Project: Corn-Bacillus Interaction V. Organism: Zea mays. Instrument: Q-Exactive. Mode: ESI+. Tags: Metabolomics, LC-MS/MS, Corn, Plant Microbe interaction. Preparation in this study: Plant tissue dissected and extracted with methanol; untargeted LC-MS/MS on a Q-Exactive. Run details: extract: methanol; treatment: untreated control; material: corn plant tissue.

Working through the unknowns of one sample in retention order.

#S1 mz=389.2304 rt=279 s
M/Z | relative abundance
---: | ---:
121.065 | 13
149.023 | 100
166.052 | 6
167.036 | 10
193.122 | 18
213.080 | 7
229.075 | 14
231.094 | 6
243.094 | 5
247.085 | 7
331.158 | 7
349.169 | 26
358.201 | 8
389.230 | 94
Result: Tentative composition C21H34NaO5+. The call may need more than this one scan.
Candidates for C21H34O5 [M+Na]+, with the chance of each: Cortolone, CC12CCC(O)CC1CCC1C2C(=O)CC2(C)C1CCC2(O)C(O)CO 22%; not listed 78%
Fragment ions: 121.065 = C8H9O+; 149.023 = C8H5O3+; 193.122 = C12H17O2+ (C9H17NaO3 lost); 389.230 = C21H34NaO5+ precursor

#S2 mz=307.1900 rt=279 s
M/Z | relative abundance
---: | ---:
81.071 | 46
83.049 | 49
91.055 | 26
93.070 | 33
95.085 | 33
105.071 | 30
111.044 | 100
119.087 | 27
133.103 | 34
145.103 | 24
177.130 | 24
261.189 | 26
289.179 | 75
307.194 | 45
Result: The ion is C18H27O4+.

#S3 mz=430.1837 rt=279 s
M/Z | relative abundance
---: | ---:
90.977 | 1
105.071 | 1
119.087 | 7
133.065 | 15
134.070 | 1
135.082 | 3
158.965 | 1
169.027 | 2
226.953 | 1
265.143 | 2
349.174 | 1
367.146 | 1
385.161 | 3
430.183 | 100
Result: Tentative composition C21H29NNaO7+. This ion alone may not settle the call.
Fragment ions: 105.071 = C8H9+; 133.065 = C9H9O+; 265.143 = C15H21O4+ (C6H8NNaO3 lost); 385.161 = C20H26NaO6+ (CH3NO lost); 430.183 = C21H29NNaO7+ precursor

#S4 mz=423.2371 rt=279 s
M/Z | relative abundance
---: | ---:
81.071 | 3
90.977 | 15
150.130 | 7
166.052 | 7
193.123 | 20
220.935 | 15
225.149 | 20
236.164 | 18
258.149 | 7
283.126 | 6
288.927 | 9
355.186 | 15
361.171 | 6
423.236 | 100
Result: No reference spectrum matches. Formula: undetermined. Low-mass fragments fit 81.071 C6H9+.

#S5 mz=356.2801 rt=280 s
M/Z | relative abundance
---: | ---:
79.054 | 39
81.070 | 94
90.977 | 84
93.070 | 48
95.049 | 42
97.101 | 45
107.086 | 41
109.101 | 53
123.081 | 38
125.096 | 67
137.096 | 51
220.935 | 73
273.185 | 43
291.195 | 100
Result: Tentative composition C20H38NO4+.
Fragment ions: 79.054 = C6H7+; 81.070 = C6H9+; 93.070 = C7H9+; 95.049 = C6H7O+; 97.101 = C7H13+; 107.086 = C8H11+; 109.101 = C8H13+; 123.081 = C8H11O+; 125.096 = C8H13O+; 137.096 = C9H13O+

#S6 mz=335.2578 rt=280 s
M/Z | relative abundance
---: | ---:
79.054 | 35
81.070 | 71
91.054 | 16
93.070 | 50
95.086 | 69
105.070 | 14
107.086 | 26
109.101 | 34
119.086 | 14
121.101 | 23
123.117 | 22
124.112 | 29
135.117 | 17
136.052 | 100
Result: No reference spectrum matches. Formula: undetermined. Low-mass fragments fit 135.117 C10H15+, 124.112 C8H14N+, 123.117 C9H15+, 121.101 C9H13+, 119.086 C9H11+, 109.101 C8H13+, 107.086 C8H11+, 105.070 C8H9+, 95.086 C7H11+, 93.070 C7H9+, 91.054 C7H7+, 81.070 C6H9+, 79.054 C6H7+. Often a marker: 91.054 (benzyl or tropylium); isomers are possible.

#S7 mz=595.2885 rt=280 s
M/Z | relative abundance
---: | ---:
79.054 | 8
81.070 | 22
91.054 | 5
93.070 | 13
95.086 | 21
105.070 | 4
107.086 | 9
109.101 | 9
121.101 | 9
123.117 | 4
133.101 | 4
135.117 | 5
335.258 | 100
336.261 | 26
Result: Likely the lipid LPI 18:3 (C27H47O12P, [M+H]+).
Fragment ions: 79.054 = C6H7+; 81.070 = C6H9+; 91.054 = C7H7+; 93.070 = C7H9+; 95.086 = C7H11+; 107.086 = C8H11+; 109.101 = C8H13+; 121.101 = C9H13+; 123.117 = C9H15+; 135.117 = C10H15+; 335.258 = C21H35O3+

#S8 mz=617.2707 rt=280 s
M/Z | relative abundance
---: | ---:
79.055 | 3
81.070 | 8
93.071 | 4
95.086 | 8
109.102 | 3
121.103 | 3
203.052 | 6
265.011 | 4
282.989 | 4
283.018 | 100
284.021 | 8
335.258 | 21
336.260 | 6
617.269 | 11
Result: Tentatively the lipid LPI 18:3 (C27H47O12P, [M+Na]+).
Fragment ions: 81.070 = C6H9+; 93.071 = C7H9+; 95.086 = C7H11+; 203.052 = C6H12NaO6+; 283.018 = C6H13NaO9P+; 617.269 = C27H47NaO12P+ precursor

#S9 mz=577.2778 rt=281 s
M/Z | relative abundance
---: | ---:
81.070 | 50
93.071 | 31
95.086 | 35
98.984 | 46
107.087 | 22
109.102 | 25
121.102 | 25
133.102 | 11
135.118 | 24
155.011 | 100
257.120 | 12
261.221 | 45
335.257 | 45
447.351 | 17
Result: Tentative composition C27H46O11P+.
Fragment ions: 81.070 = C6H9+; 93.071 = C7H9+; 95.086 = C7H11+; 98.984 = H4O4P+; 107.087 = C8H11+; 155.011 = C3H8O5P+; 261.221 = C18H29O+; 335.257 = C21H35O3+

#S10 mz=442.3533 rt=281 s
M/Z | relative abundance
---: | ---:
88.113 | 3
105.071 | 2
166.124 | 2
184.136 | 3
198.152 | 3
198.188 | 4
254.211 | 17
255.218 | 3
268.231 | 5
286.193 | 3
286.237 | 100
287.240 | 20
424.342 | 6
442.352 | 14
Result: Tentative composition C25H48NO5+.
Fragment ions: 254.211 = C15H28NO2+ (C10H20O3 lost); 286.237 = C16H32NO3+ (C9H16O2 lost); 424.342 = C25H46NO4+ (H2O lost); 442.352 = C25H48NO5+ precursor

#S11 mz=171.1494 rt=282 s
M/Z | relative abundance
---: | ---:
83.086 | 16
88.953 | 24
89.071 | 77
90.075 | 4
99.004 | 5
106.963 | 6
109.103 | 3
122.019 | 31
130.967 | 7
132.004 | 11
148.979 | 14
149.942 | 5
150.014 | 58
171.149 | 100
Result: Tentative composition C9H19N2O+. A better scan would help confirm this.

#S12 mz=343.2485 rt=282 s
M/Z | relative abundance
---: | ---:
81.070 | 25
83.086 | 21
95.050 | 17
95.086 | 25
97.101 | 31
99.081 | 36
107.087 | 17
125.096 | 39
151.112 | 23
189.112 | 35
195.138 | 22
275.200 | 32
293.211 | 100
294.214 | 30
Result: Tentatively the lipid FA 18:2;O3 methyl ester (C19H34O5, [M+H]+).
Fragment ions: 81.070 = C6H9+; 83.086 = C6H11+; 95.050 = C6H7O+; 95.086 = C7H11+; 97.101 = C7H13+; 99.081 = C6H11O+; 107.087 = C8H11+; 125.096 = C8H13O+; 151.112 = C10H15O+ (C9H20O4 lost); 189.112 = C9H17O4+ (C10H18O lost); 195.138 = C12H19O2+ (C7H16O3 lost); 275.200 = C18H27O2+ (CH8O3 lost); 293.211 = C18H29O3+ (CH6O2 lost)

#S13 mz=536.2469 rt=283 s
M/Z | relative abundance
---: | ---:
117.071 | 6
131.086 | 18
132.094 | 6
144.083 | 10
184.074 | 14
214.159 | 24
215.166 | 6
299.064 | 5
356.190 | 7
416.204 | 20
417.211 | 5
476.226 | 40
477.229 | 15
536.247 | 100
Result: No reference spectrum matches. Formula: undetermined. Losses from the precursor: C2H4O2 to 476.226. Low-mass fragments fit 131.086 C10H11+.

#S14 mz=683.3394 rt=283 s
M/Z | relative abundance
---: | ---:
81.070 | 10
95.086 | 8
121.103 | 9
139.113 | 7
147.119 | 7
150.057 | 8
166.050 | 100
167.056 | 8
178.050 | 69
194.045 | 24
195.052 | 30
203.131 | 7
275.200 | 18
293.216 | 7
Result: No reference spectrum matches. Formula: undetermined. Low-mass fragments fit 95.086 C7H11+, 81.070 C6H9+.

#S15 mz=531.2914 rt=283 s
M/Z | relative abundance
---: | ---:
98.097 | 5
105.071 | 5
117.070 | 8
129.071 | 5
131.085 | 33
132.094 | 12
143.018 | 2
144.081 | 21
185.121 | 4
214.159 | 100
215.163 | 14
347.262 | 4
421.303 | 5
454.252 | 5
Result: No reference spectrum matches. Formula: undetermined. Low-mass fragments fit 144.081 C10H10N+, 131.085 C10H11+, 117.070 C9H9+, 105.071 C8H9+.

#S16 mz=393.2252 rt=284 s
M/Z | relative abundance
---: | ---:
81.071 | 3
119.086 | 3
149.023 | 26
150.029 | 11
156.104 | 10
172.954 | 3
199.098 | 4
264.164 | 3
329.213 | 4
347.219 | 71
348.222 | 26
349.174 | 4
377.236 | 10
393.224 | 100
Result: Likely formula C20H34O6 ([M+Na]+, ion C20H34NaO6+).
Fragment ions: 149.023 = C8H5O3+; 199.098 = C10H15O4+ (C10H19NaO2 lost); 347.219 = C19H32NaO4+ (CH2O2 lost); 393.224 = C20H34NaO6+ precursor

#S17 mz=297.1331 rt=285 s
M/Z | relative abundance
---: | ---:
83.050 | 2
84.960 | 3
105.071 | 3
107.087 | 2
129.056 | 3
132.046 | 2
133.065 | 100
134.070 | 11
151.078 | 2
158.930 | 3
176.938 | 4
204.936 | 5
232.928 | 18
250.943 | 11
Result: Likely formula C15H20O6 ([M+H]+, ion C15H21O6+).
Fragment ions: 133.065 = C9H9O+ (C6H12O5 lost)

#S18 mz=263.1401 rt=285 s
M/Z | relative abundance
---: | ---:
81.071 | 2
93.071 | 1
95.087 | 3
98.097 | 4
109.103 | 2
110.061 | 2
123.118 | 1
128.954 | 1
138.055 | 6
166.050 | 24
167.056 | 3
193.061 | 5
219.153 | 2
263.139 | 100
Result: Likely formula C14H18N2O3 ([M+H]+, ion C14H19N2O3+).
Fragment ions: 81.071 = C6H9+ (C8H10N2O3 lost); 95.087 = C7H11+ (C7H8N2O3 lost); 98.097 = C6H12N+ (C8H7NO3 lost); 110.061 = C6H8NO+ (C8H11NO2 lost); 138.055 = C7H8NO2+ (C7H11NO lost); 166.050 = C8H8NO3+ (C6H11N lost); 193.061 = C9H9N2O3+ (C5H10 lost); 263.139 = C14H19N2O3+ precursor

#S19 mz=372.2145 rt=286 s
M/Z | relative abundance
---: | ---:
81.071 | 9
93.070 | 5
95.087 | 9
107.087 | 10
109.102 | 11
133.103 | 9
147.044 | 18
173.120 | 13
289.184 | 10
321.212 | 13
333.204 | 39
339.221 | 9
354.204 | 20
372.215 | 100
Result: Likely formula C20H31NO4 ([M+Na]+, ion C20H31NNaO4+). This ion alone may not settle the call.
Fragment ions: 81.071 = C6H9+; 93.070 = C7H9+; 147.044 = C9H7O2+; 173.120 = C12H15N+•; 333.204 = C18H30NaO4+ (C2HN lost); 354.204 = C20H29NNaO3+ (H2O lost); 372.215 = C20H31NNaO4+ precursor

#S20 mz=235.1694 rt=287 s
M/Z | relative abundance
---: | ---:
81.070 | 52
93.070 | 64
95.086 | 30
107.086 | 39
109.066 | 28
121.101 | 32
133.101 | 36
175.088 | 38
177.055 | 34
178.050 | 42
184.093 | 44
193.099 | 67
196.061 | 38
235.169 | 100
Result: The ion is C15H23O2+.

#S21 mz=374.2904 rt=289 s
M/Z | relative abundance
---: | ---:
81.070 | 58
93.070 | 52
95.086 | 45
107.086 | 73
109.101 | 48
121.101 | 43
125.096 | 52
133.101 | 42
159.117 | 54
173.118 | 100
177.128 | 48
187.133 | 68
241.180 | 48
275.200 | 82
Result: Likely formula C20H36O5 ([M+NH4]+, ion C20H40NO5+).
Fragment ions: 81.070 = C6H9+; 93.070 = C7H9+; 95.086 = C7H11+; 107.086 = C8H11+; 109.101 = C8H13+; 121.101 = C9H13+; 125.096 = C8H13O+; 133.101 = C10H13+; 159.117 = C12H15+; 173.118 = C9H17O3+; 177.128 = C12H17O+ (C8H23NO4 lost); 187.133 = C10H19O3+ (C10H21NO2 lost); 241.180 = C14H25O3+ (C6H15NO2 lost); 275.200 = C18H27O2+ (C2H13NO3 lost)

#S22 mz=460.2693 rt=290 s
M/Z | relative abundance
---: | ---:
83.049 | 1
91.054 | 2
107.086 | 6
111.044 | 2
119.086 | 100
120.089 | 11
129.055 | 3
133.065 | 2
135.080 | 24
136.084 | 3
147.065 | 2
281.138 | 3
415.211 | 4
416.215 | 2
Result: Tentative composition C26H38NO6+. A better scan would help confirm this.
Fragment ions: 107.086 = C8H11+; 119.086 = C9H11+; 135.080 = C9H11O+; 415.211 = C24H31O6+ (C2H7N lost)

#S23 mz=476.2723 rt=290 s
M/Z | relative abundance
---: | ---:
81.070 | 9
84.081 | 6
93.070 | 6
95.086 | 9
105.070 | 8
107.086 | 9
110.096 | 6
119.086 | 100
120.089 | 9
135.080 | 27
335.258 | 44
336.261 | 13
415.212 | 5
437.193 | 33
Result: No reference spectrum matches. Formula: undetermined. Low-mass fragments fit 119.086 C9H11+, 110.096 C7H12N+, 107.086 C8H11+, 105.070 C8H9+, 95.086 C7H11+, 93.070 C7H9+, 84.081 C5H10N+, 81.070 C6H9+.

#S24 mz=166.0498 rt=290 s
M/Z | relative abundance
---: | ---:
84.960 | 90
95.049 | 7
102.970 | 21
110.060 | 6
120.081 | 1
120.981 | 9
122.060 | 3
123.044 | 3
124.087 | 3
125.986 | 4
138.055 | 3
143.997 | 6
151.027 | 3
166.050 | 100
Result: Reads as calcium adduct ion (CaC2H12N3O3+).

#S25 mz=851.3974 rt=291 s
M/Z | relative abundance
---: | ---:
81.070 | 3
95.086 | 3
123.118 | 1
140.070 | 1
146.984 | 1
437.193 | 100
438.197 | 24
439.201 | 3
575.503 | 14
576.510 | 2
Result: Tentative composition C48H60NaO12+.

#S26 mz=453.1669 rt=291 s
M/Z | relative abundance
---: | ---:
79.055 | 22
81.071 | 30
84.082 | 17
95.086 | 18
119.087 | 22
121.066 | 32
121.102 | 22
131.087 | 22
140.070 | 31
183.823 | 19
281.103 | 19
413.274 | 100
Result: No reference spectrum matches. Formula: undetermined. Low-mass fragments fit 121.102 C9H13+, 95.086 C7H11+, 84.082 C5H10N+, 81.071 C6H9+, 79.055 C6H7+. Often a marker: 84.082 (lysine or pipecolate immonium); isomers are possible.

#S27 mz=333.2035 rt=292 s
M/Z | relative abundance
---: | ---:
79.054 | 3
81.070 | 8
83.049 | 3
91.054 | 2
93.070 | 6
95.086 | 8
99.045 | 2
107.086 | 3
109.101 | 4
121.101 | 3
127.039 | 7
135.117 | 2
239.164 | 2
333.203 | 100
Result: Tentative composition C18H30NaO4+.
Fragment ions: 79.054 = C6H7+; 81.070 = C6H9+; 83.049 = C5H7O+; 91.054 = C7H7+; 93.070 = C7H9+; 95.086 = C7H11+; 107.086 = C8H11+; 109.101 = C8H13+; 121.101 = C9H13+; 127.039 = C6H7O3+; 135.117 = C10H15+ (C8H15NaO4 lost); 239.164 = C14H23O3+ (C4H7NaO lost); 333.203 = C18H30NaO4+ precursor

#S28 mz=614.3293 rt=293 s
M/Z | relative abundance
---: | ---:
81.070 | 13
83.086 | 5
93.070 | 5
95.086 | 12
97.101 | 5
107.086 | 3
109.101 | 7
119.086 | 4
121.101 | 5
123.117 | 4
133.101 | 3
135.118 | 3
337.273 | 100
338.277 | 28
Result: Tentatively the lipid LPI 18:2 (C27H49O12P, [M+NH4]+).
Fragment ions: 81.070 = C6H9+; 83.086 = C6H11+; 93.070 = C7H9+; 95.086 = C7H11+; 97.101 = C7H13+; 109.101 = C8H13+; 121.101 = C9H13+; 337.273 = C21H37O3+

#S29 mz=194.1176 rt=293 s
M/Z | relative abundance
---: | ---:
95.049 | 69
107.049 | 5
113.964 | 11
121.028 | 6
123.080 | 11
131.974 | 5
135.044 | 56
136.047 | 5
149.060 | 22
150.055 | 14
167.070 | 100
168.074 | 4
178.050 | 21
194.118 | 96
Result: Likely formula C11H15NO2 ([M+H]+, ion C11H16NO2+).
Fragment ions: 95.049 = C6H7O+ (C5H9NO lost); 107.049 = C7H7O+ (C4H9NO lost); 121.028 = C7H5O2+ (C4H11N lost); 123.080 = C8H11O+ (C3H5NO lost); 135.044 = C8H7O2+ (C3H9N lost); 149.060 = C9H9O2+ (C2H7N lost); 150.055 = C8H8NO2+ (C3H8 lost); 194.118 = C11H16NO2+ precursor
